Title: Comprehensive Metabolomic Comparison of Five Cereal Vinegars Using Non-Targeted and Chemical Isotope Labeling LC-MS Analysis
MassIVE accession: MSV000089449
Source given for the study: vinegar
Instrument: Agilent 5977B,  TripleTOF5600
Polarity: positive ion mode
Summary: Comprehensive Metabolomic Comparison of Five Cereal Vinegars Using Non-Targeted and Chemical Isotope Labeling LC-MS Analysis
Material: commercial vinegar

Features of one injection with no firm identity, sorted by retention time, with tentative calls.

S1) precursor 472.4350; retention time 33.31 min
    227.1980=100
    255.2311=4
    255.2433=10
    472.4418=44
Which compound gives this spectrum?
Tentative composition C28H58NO4+. Much of the strong signal is not assigned to this ion.

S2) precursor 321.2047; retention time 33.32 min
    65.0426=5
    93.0389=6
    121.0278=3
    121.0356=4
    149.0237=100 = C8H5O3+
    176.1516=9
    183.9963=7
What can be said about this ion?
C19H29O4+; most likely C19H28O4 as [M+H]+. No structure assigned.
Ranked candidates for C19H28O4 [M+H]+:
2-undecoxycarbonylbenzoic acid, CCCCCCCCCCCOC(=O)c1ccccc1C(=O)O: 0.13
1-O-butyl 2-O-heptyl benzene-1,2-dicarboxylate, CCCCCCCOC(=O)c1ccccc1C(=O)OCCCC: 0.08
2-O-(3-methylpentyl) 1-O-pentyl benzene-1,2-dicarboxylate, CCCCCOC(=O)c1ccccc1C(=O)OCCC(C)CC: 0.07
2-O-hexyl 1-O-pentyl benzene-1,2-dicarboxylate, CCCCCCOC(=O)c1ccccc1C(=O)OCCCCC (in silico): 0.06
2-(8-methyldecoxycarbonyl)benzoic acid, CCC(C)CCCCCCCOC(=O)c1ccccc1C(=O)O: 0.05
other: 0.61

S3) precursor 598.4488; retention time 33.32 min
    86.0976=3
    89.0587=3
    133.0852=4
    255.2307=100 = C16H31O2+
    371.2287=11 = C16H35O9+
    385.2036=6
    553.2213=7
    581.3774=4
    581.4239=18 = C30H61O10+ loss of NH3
    598.4415=14
Which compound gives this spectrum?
[M+NH4]+ of C30H60O10; probably CCCCCCCCCCCCCC(=O)OCCOCCOCCOCCOCCOCCOCCOCCO or a near isomer. Class: Fatty Acyls.
Ranked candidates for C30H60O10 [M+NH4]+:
CCCCCCCCCCCCCC(=O)OCCOCCOCCOCCOCCOCCOCCOCCO: 0.71
other: 0.29

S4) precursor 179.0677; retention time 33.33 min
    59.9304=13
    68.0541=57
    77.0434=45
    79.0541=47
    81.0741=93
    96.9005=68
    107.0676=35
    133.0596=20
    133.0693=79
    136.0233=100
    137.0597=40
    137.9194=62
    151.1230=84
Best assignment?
Small ions: 79.0541 C6H7+. No confident formula. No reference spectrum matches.

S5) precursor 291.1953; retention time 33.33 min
    51.9447=3
    118.0460=2
    133.0645=60 = C9H9O+
    161.0606=100 = C10H9O2+
    243.2421=6
    291.1950=18 = C18H27O3+ precursor
Which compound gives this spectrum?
[M+H]+ of C18H26O3; best candidate, uncertain: Octinoxate, CCCCC(CC)COC(=O)C=Cc1ccc(OC)cc1. A better scan would help confirm this.
Ranked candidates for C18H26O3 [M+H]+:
Octinoxate, CCCCC(CC)COC(=O)C=Cc1ccc(OC)cc1: 0.52
octyl 3-(4-methoxyphenyl)prop-2-enoate, CCCCCCCCOC(=O)C=Cc1ccc(OC)cc1: 0.23
other: 0.25

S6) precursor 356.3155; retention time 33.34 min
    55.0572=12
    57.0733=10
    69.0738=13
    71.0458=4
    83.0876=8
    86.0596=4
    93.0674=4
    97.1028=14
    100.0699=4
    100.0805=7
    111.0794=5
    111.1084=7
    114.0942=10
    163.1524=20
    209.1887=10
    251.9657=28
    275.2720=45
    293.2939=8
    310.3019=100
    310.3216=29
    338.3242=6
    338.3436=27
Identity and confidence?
Tentative composition C21H42NO3+.

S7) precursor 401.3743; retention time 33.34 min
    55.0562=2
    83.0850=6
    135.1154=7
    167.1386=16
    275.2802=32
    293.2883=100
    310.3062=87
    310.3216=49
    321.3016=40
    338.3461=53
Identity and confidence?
Tentative composition C23H49N2O3+. A better scan would help confirm this. Much of the strong signal is not assigned to this ion.

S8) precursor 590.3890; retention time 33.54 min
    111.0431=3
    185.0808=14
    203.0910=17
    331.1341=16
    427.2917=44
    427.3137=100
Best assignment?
Tentative composition C30H56NO10+. A better scan would help confirm this.

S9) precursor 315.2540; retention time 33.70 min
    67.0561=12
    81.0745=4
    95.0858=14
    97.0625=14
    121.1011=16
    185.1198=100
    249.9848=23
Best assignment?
C18H35O4+; most likely C18H34O4 as [M+H]+. No structure assigned.

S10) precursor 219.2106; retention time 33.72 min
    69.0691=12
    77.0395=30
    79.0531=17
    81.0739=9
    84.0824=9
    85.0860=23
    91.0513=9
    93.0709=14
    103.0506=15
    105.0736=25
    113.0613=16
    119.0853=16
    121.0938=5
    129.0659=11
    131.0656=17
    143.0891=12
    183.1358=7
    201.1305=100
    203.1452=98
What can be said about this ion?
Small ions: 119.0853 C9H11+, 93.0709 C7H9+, 77.0395 C6H5+, 69.0691 C5H9+. No confident formula. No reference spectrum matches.

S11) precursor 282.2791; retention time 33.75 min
    55.0579=70
    57.0721=62
    67.0609=21
    69.0705=100 = C5H9+
    79.0585=37
    81.0706=19 = C6H9+
    83.0868=40 = C6H11+
    93.0722=50
    95.0864=37 = C7H11+
    97.0673=27
    97.1026=39 = C7H13+
    100.0766=38 = C5H10NO+
    111.1159=29
    114.0924=36 = C6H12NO+
    121.0962=25
    125.0968=22 = C8H13O+
    128.1062=35 = C7H14NO+
    135.1182=28 = C10H15+
    177.1696=22
    191.1767=21
    247.2431=53 = C18H31+ loss of H2O + NH3
    265.2535=20 = C18H33O+ loss of NH3
What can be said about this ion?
Tentatively the lipid FA 18:1 amide (C18H35NO, [M+H]+).

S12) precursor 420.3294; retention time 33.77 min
    57.0731=9
    73.0294=3
    99.1171=5 = C7H15+
    139.0030=8
    149.0234=26
    171.1392=100 = C10H19O2+
Annotation?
[M+NH4]+ of C22H42O6; best candidate, uncertain: Triethylene glycol bis(2-ethylhexanoate), CCCCC(CC)C(=O)OCCOCCOCCOC(=O)C(CC)CCCC.
Ranked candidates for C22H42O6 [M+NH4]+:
Triethylene glycol bis(2-ethylhexanoate), CCCCC(CC)C(=O)OCCOCCOCCOC(=O)C(CC)CCCC: 0.58
other: 0.42

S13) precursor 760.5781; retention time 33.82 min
    133.0854=33 = C6H13O3+
    177.1068=9
    265.1642=11 = C12H25O6+
    281.0510=17 = C9H13O10+
    283.1856=11
    341.0285=6
    547.2967=19
    547.3354=100 = C24H51O13+
Identity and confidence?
Tentative composition C38H82NO13+.
Ranked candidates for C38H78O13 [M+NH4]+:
CCCCCCCCCCCCCCOCCOCCOCCOCCOCCOCCOCCOCCOCCOCCOCCOCCO: 0.22
other: 0.78

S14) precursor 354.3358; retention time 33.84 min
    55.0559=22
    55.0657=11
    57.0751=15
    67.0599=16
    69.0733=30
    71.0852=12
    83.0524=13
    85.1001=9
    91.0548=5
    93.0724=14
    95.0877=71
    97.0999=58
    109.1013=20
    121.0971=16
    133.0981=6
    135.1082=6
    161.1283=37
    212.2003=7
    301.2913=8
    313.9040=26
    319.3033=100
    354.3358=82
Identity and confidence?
The ion is C22H44NO2+. A better scan would help confirm this.

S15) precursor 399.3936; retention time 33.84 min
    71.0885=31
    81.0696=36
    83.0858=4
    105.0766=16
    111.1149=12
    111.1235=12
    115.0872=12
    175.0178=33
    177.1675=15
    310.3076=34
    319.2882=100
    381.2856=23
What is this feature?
Small ions: 115.0872 C5H11N2O+, 81.0696 C6H9+. No confident formula. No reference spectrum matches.

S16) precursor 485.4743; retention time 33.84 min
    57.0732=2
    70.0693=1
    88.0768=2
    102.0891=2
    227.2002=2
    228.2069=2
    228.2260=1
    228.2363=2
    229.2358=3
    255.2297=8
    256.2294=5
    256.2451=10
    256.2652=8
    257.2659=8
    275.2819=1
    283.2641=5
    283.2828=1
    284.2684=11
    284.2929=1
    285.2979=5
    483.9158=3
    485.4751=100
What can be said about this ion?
Tentative composition C30H62NO3+. What was isolated is the M+1 isotope of that ion.

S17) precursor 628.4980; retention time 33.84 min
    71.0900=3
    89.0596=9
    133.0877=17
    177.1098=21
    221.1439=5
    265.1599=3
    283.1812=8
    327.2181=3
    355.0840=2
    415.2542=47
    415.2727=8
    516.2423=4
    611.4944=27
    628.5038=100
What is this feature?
The ion is C32H70NO10+. A better scan would help confirm this.

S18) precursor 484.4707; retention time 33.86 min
    70.0663=1
    81.0710=1
    88.0762=2 = C4H10NO+
    102.0890=1
    227.2012=6 = C14H27O2+
    228.2300=16
    246.2454=2
    255.2308=21 = C16H31O2+
    256.2606=22
    274.2749=1
    283.2629=21 = C18H35O2+
    284.2946=7 = C18H38NO+
    302.3047=1 = C18H40NO2+
    482.9247=1
    484.4707=100 = C30H62NO3+ precursor
Identity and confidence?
Tentative composition C30H62NO3+.

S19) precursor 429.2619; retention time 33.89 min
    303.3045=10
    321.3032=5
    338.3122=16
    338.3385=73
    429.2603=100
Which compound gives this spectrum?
Tentative composition C24H38NaO5+. A better scan would help confirm this.

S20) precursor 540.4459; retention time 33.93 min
    89.0607=16
    133.0868=29
    177.1124=14
    221.1407=3
    239.1451=3
    256.2663=9
    283.0514=7
    283.1667=9
    285.0461=3
    302.3074=2
    309.1972=3
    311.2915=6
    327.2028=100 = C14H31O8+
    523.4279=6
    540.4451=54 = C28H62NO8+ precursor
Which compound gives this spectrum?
C28H62NO8+; most likely C28H58O8 as [M+NH4]+. No structure assigned.
Ranked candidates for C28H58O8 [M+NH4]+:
CCCCCCCCCCCCCCOCCOCCOCCOCCOCCOCCOCCO: 0.26
CCCCCCCCCCCCC(C)OCCOCCOCCOCCOCCOCCOCCO (in silico): 0.06
other: 0.68

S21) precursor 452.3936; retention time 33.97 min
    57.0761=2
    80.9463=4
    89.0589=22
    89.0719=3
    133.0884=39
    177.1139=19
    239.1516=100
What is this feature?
The ion is C24H54NO6+.

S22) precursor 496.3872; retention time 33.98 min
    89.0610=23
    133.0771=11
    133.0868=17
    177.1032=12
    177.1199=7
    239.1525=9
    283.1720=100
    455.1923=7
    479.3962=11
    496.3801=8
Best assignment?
Small ions: 133.0868 C6H13O3+, 89.0610 C4H9O2+. No confident formula. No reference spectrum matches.
